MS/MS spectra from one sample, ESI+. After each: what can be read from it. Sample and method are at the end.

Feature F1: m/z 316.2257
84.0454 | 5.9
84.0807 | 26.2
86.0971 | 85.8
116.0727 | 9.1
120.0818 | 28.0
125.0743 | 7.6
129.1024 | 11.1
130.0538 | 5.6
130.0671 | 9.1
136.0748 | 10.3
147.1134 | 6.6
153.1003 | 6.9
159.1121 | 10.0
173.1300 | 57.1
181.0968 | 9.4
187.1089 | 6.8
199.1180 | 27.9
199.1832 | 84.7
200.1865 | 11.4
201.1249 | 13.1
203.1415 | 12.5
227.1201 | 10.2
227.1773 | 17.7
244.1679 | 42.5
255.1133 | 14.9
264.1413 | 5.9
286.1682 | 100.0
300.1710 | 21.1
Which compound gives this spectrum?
C15H30N3O4+; most likely C15H29N3O4 as [M+H]+. No structure assigned. It comes off at 102 s.

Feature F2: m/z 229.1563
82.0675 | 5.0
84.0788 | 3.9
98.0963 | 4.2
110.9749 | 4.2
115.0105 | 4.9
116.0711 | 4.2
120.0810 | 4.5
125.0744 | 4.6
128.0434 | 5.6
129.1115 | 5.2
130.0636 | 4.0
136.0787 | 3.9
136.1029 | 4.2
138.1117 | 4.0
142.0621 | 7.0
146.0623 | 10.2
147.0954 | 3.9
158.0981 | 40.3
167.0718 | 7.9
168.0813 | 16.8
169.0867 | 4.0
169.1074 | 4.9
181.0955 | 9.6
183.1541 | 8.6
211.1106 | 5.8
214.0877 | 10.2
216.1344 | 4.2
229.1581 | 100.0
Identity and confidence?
Low-mass fragments fit 116.0711 C5H10NO2+, 98.0963 C6H12N+. Formula: undetermined. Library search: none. It comes off at 102 s.

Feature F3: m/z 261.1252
84.0788 | 9.2
86.0963 | 26.2 (C5H12N+)
87.0981 | 4.8
91.0554 | 5.7 (C7H7+)
98.0607 | 26.8 (C5H8NO+)
99.0658 | 4.7
107.0495 | 41.5 (C7H7O+)
110.0720 | 7.9
113.0720 | 4.9 (C5H9N2O+)
116.0707 | 36.6 (C5H10NO2+)
120.0808 | 61.7 (C8H10N+)
121.0636 | 4.9 (C8H9O+)
129.1058 | 8.0
136.0768 | 81.0 (C8H10NO+)
147.0414 | 5.4
147.1124 | 7.3
154.0715 | 15.1
155.0810 | 23.4 (C7H11N2O2+)
156.0785 | 4.9
157.1342 | 21.2
170.0617 | 8.0
186.1037 | 5.0
188.0724 | 11.3
192.0975 | 5.7
219.1136 | 5.6 (C12H15N2O2+ (C2H2O lost))
233.1311 | 10.6
244.1690 | 19.3
261.1255 | 100.0 (C14H17N2O3+ precursor)
What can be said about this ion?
Likely cyclo(tyrosyl-prolyl), O=C1NC(Cc2ccc(O)cc2)C(=O)N2CCCC12 or a close isomer (C14H16N2O3, [M+H]+). Likely class: Carboxylic acids and derivatives. It comes off at 103 s.
Chance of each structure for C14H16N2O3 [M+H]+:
- cyclo(tyrosyl-prolyl), O=C1NC(Cc2ccc(O)cc2)C(=O)N2CCCC12, p=85%
- O=C1NC2CCCN(C2=O)C1Cc1ccc(O)cc1, p=7%
- none of these, p=8%

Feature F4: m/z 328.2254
84.0780 | 4.1
86.0965 | 66.7 (C5H12N+)
87.0973 | 3.7
110.0733 | 7.9
116.0705 | 100.0 (C5H10NO2+)
129.1044 | 4.8
136.0745 | 4.6 (C8H10NO+)
185.1664 | 78.9
186.1696 | 14.5
211.1093 | 3.5
213.1628 | 54.7
221.0943 | 5.2
229.1567 | 13.8
326.1502 | 3.2
What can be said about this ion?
C16H30N3O4+; most likely C16H29N3O4 as [M+H]+. No structure assigned. A better scan would help confirm this. It comes off at 103 s.
Chance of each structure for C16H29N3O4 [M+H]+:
- Ile-Val-Pro, CCC(C)C(N)C(=O)NC(C(=O)N1CCCC1C(=O)O)C(C)C, p=6%
- Leu-Val-Pro, CC(C)CC(N)C(=O)NC(C(=O)N1CCCC1C(=O)O)C(C)C, p=4%
- none of these, p=90%

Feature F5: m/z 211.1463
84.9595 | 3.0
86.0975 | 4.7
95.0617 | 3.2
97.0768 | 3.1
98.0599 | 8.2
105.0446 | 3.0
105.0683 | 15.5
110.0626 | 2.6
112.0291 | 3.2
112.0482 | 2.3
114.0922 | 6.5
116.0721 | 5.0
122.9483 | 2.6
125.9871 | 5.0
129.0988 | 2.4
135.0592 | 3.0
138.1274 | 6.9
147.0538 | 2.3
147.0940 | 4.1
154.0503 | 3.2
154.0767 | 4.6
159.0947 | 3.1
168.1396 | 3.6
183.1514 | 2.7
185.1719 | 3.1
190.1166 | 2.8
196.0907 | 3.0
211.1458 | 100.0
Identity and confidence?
Tentative composition C11H19N2O2+. A better scan would help confirm this. It comes off at 104 s.

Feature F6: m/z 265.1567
84.0460 | 19.4
84.0849 | 9.4
86.0972 | 100.0 (C5H12N+)
91.0562 | 16.5
98.0597 | 10.9 (C5H8NO+)
101.0707 | 11.7 (C4H9N2O+)
116.0707 | 76.1 (C5H10NO2+)
120.0820 | 68.6 (C8H10N+)
121.0844 | 58.1 (C5H13O3+)
129.1038 | 15.0
145.1007 | 7.9 (C11H13+)
147.1126 | 37.4 (C6H15N2O2+)
157.1335 | 70.7 (C8H17N2O+)
158.1384 | 26.7
166.0873 | 52.1 (C9H12NO2+ (C5H9NO lost))
175.1279 | 8.8
187.1645 | 7.9
200.1015 | 12.4
225.1128 | 8.5
226.1570 | 10.5
241.0829 | 9.8
242.1726 | 7.9
244.1684 | 71.6
245.1700 | 34.8
246.1852 | 16.7
251.1571 | 9.0
263.1419 | 8.1
265.1528 | 24.8 (C14H21N2O3+ precursor)
Best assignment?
C14H21N2O3+; most likely C14H20N2O3 as [M+H]+. No structure assigned. Likely class: Carboxylic acids and derivatives. A better scan would help confirm this. It comes off at 106 s.

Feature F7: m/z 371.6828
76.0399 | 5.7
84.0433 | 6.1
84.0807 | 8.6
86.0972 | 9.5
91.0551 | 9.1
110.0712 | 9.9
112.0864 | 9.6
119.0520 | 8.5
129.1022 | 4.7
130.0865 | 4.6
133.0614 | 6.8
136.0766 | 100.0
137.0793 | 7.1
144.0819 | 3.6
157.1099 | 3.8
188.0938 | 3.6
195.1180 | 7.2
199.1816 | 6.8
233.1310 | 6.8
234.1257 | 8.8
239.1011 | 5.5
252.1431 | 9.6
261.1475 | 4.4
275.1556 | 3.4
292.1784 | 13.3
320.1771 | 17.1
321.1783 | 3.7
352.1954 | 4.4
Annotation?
Low-mass fragments fit 86.0972 C5H12N+, 84.0807 C5H10N+, 76.0399 C2H6NO2+. Formula: undetermined. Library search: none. It comes off at 106 s.

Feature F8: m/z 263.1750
84.0807 | 16.5 (C5H10N+)
86.0973 | 46.8 (C5H12N+)
98.0592 | 6.2 (C5H8NO+)
103.0538 | 6.3 (C8H7+)
107.0514 | 5.0
116.0710 | 77.1 (C5H10NO2+)
117.0756 | 6.7
120.0805 | 100.0 (C8H10N+)
121.0811 | 9.2
129.1034 | 15.3 (C6H13N2O+)
130.0882 | 5.0
136.0763 | 5.3 (C8H10NO+)
147.1140 | 16.6 (C6H15N2O2+)
157.1347 | 71.6 (C8H17N2O+)
166.0871 | 4.9 (C9H12NO2+ (C6H11N lost))
170.0604 | 4.1
171.1149 | 10.0 (C13H15+ (C2H8N2O2 lost))
186.1331 | 4.5
195.1145 | 8.0
204.1109 | 3.9
226.1573 | 8.6
244.1649 | 46.0
244.2153 | 3.9
245.0970 | 8.9
245.1735 | 8.2
246.1713 | 4.1
254.1646 | 4.3
263.1712 | 5.1
Which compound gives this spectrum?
Tentative composition C15H23N2O2+. A better scan would help confirm this. It comes off at 107 s.

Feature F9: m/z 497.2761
86.0959 | 4.3 (C5H12N+)
127.0878 | 17.1 (C6H11N2O+)
155.0816 | 15.6 (C7H11N2O2+)
230.1155 | 100.0
231.1199 | 9.4
240.1723 | 3.9
268.1680 | 4.7 (C18H22NO+)
331.1618 | 3.8
497.2783 | 9.1
What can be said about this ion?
[M+H]+ of C22H36N6O7; a weak lead is CCC(C)C(NC(=O)C1CCCN1C(=O)CN)C(=O)N1CCCC1C(=O)NC(CC(N)=O)C(=O)O or something close to it. Likely class: Polypeptides. It comes off at 108 s.
Chance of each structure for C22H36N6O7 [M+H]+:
- CCC(C)C(NC(=O)C1CCCN1C(=O)CN)C(=O)N1CCCC1C(=O)NC(CC(N)=O)C(=O)O, p=30%
- CC(C)CC(NC(=O)C1CCCN1C(=O)CN)C(=O)N1CCCC1C(=O)NC(CC(N)=O)C(=O)O (in silico), p=10%
- none of these, p=60%

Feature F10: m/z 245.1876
86.0963 | 100.0 (C5H12N+)
110.0730 | 3.6
120.0821 | 5.0 (C8H10N+)
130.0672 | 18.8
132.1028 | 6.4 (C6H14NO2+)
199.1818 | 4.7 (C11H23N2O+ (CH2O2 lost))
217.1361 | 4.8
245.1870 | 17.1 (C12H25N2O3+ precursor)
Which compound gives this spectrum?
Likely H-Ile-Leu-OH, CCC(C)C(N)C(=O)NC(CC(C)C)C(=O)O or a close isomer (C12H24N2O3, [M+H]+). Likely class: Carboxylic acids and derivatives. It comes off at 109 s.
Chance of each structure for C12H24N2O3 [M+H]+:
- Leucylleucine, CC(C)CC(N)C(=O)NC(CC(C)C)C(=O)O, p=30%
- H-Leu-Ile-OH, CCC(C)C(NC(=O)C(N)CC(C)C)C(=O)O, p=8%
- H-Ile-Leu-OH, CCC(C)C(N)C(=O)NC(CC(C)C)C(=O)O, p=6%
- Isoleucylisoleucine, CCC(C)C(N)C(=O)NC(C(=O)O)C(C)CC, p=4%
- none of these, p=52%

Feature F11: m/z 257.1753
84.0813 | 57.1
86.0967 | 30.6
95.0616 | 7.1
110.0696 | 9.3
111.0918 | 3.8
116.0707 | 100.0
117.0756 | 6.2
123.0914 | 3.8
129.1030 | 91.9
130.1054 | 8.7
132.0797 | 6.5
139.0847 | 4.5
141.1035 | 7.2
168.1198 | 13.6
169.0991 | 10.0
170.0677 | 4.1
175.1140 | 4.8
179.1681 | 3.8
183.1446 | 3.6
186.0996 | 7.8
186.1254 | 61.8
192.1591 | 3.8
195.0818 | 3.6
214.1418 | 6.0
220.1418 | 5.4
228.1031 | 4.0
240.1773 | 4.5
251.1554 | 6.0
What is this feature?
Low-mass fragments fit 95.0616 C5H7N2+, 86.0967 C5H12N+, 84.0813 C5H10N+. Possible markers: 86.0967 (leucine or isoleucine immonium), 84.0813 (lysine or pipecolate immonium). Formula: undetermined. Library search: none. It comes off at 109 s.

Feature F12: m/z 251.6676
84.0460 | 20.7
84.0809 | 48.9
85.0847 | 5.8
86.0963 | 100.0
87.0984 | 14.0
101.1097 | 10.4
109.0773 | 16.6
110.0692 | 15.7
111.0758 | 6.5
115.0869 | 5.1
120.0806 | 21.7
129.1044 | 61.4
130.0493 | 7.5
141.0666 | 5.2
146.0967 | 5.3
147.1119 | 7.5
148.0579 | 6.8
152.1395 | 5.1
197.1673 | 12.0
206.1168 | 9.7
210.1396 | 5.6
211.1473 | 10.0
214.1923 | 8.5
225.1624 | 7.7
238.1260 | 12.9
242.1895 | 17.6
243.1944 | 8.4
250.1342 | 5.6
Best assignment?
Formula: undetermined. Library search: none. It comes off at 109 s.

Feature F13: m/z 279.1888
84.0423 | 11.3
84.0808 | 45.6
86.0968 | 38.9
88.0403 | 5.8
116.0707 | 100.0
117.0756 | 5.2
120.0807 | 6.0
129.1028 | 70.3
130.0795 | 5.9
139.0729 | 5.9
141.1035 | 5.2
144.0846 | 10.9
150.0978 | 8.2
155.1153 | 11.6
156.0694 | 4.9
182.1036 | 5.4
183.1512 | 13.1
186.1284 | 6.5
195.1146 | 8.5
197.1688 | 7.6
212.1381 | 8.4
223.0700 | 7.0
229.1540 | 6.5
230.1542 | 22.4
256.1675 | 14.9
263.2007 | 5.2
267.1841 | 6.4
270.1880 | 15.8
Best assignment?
Low-mass fragments fit 120.0807 C8H10N+, 116.0707 C5H10NO2+, 88.0403 C3H6NO2+, 86.0968 C5H12N+, 84.0808 C5H10N+. Possible markers: 86.0968 (leucine or isoleucine immonium), 84.0808 (lysine or pipecolate immonium). Formula: undetermined. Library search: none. It comes off at 111 s.

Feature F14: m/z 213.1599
78.0740 | 10.0
83.0639 | 4.4
84.9601 | 6.2
86.0977 | 51.8 (C5H12N+)
87.1022 | 5.3
95.0901 | 8.2
103.0678 | 4.4
105.0704 | 100.0 (C8H9+)
115.0584 | 4.2
115.0962 | 4.4
116.0698 | 5.8 (C5H10NO2+ (C6H11N lost))
129.9356 | 4.4
132.1023 | 4.7 (C6H14NO2+ (C5H7N lost))
136.0653 | 4.9
143.9946 | 5.1
146.9937 | 5.6
148.0747 | 5.6
155.0819 | 5.1 (C7H11N2O2+ (C4H10 lost))
159.0036 | 5.6
162.9678 | 4.7
165.0676 | 5.6
168.0766 | 5.1
169.0685 | 10.9
180.0235 | 6.2
185.0494 | 7.3
185.1675 | 46.4
191.1125 | 5.1
201.0758 | 5.1
Annotation?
Tentative composition C11H21N2O2+. A better scan would help confirm this. It comes off at 112 s.

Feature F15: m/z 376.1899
84.0452 | 4.0
84.0809 | 15.6 (C5H10N+)
86.0966 | 19.8 (C5H12N+)
110.0729 | 10.1
115.0851 | 3.1
116.0713 | 22.2 (C5H10NO2+)
120.0763 | 5.2 (C3H10N3O2+)
129.1029 | 7.5 (C6H13N2O+)
136.0775 | 32.7
156.0779 | 4.5
175.1102 | 3.2
181.1036 | 3.4
186.1284 | 5.3 (C13H16N+)
201.1230 | 5.4 (C9H17N2O3+)
229.0974 | 3.1
233.1308 | 100.0 (C18H17+)
234.1301 | 6.8
235.1422 | 4.6 (C13H19N2O2+)
245.1305 | 3.3
247.0762 | 3.3
261.1279 | 54.9
262.1351 | 4.4 (C17H16N3+)
279.1363 | 18.4
280.1376 | 5.4
324.1812 | 3.6
Identity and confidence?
[M+H]+ of C19H25N3O5; a weak lead is Pro-Tyr-Pro, O=C(NC(Cc1ccc(O)cc1)C(=O)N1CCCC1C(=O)O)C1CCCN1 or something close to it. It comes off at 113 s.
Chance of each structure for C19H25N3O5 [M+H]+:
- Pro-Tyr-Pro, O=C(NC(Cc1ccc(O)cc1)C(=O)N1CCCC1C(=O)O)C1CCCN1, p=57%
- Tyr-Pro-Pro, NC(Cc1ccc(O)cc1)C(=O)N1CCCC1C(=O)N1CCCC1C(=O)O, p=4%
- none of these, p=39%

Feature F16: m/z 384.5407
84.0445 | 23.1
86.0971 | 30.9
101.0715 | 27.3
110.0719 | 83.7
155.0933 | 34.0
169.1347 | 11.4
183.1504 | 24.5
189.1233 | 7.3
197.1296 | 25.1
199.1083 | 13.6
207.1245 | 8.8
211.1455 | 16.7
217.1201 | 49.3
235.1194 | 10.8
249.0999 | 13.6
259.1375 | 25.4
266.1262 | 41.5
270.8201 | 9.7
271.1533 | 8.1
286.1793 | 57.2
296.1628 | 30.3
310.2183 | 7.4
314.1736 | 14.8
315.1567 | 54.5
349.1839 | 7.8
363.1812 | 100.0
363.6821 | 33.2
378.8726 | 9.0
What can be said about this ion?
Low-mass fragments fit 169.1347 C9H17N2O+, 101.0715 C4H9N2O+, 86.0971 C5H12N+, 84.0445 C4H6NO+. Possible markers: 86.0971 (leucine or isoleucine immonium), 84.0445 (glutamate or glutamine fragment). Formula: undetermined. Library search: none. It comes off at 115 s.

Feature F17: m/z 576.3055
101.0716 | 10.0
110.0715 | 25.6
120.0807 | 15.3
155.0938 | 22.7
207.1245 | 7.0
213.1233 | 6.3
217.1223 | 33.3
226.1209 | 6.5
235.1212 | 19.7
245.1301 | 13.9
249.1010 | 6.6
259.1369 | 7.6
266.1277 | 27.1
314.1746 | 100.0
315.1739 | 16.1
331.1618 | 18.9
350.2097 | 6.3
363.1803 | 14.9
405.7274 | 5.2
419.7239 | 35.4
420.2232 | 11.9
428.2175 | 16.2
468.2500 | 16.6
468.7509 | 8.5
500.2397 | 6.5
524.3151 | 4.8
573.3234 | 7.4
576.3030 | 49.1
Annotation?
Low-mass fragments fit 120.0807 C8H10N+, 101.0716 C4H9N2O+. Possible markers: 120.0807 (phenylalanine immonium). Formula: undetermined. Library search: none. It comes off at 115 s.

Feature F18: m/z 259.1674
84.0809 | 57.9 (C5H10N+)
85.0653 | 24.7 (C5H9O+)
86.0971 | 9.5 (C5H12N+)
91.0523 | 5.9
101.1065 | 13.2 (C5H13N2+)
107.0486 | 7.6 (C7H7O+)
109.0673 | 3.9
110.0710 | 4.1
120.0811 | 21.9 (C8H10N+)
129.1000 | 23.1
130.0873 | 17.1 (C6H12NO2+)
130.1078 | 10.6
136.0755 | 19.1 (C8H10NO+)
147.1156 | 19.1 (C11H15+)
157.1093 | 5.4
167.0400 | 4.5
168.1277 | 4.6
170.0567 | 5.2
186.1453 | 4.0
188.0701 | 5.0
195.1491 | 6.0 (C11H19N2O+ (CH2O2 + H2O lost))
196.1518 | 4.4
200.1764 | 4.1
201.1196 | 7.4
214.0774 | 4.6
225.0710 | 4.1
231.0972 | 4.4
259.1673 | 100.0 (C12H23N2O4+ precursor)
Best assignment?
C12H23N2O4+; most likely C12H22N2O4 as [M+H]+. No structure assigned. It comes off at 116 s.
Chance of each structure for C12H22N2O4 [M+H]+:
- CC(=O)CCCC(=O)NC(CCCCN)C(=O)O (in silico), p=12%
- none of these, p=88%

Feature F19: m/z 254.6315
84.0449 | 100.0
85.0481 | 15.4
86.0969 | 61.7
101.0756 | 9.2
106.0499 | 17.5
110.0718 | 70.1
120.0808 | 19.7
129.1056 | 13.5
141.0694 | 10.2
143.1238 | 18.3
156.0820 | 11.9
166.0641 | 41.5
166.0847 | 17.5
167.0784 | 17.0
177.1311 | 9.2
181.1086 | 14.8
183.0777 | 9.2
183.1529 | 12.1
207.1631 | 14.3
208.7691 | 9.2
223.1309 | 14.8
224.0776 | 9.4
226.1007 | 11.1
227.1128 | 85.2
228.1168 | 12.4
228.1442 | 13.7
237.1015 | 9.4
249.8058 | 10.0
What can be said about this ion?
Formula: undetermined. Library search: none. It comes off at 117 s.

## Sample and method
Organism listed for the study: Escherichia coli
MS platform: maXis 4G
Extract: solid-phase extraction, methanol eluate
Medium: tryptic soy broth
Material: culture supernatant
Project: AMG Bloom Attack
